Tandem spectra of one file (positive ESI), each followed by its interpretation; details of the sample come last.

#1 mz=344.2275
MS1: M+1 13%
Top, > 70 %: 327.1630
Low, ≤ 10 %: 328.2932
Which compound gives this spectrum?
The ion is C14H34NO8+. A better scan would help confirm this. Some main peaks are unassigned, so the spectrum may be mixed. Eluted at 25.5 min. CE 35.

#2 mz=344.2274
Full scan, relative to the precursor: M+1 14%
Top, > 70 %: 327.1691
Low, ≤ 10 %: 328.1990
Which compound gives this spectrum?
The ion is C14H34NO8+. A better scan would help confirm this. Some main peaks are unassigned, so the spectrum may be mixed. Eluted at 25.5 min. CE 35.

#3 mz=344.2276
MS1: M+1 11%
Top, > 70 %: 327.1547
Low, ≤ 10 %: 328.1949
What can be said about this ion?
The ion is C14H34NO8+. A better scan would help confirm this. Some main peaks are unassigned, so the spectrum may be mixed. Eluted at 25.5 min. CE 35.

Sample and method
Acquired on: LTQ-FT (Thermo Fisher Scientific)
This injection: blank injection
Study: Lotus japonicus flower metabolite analysis
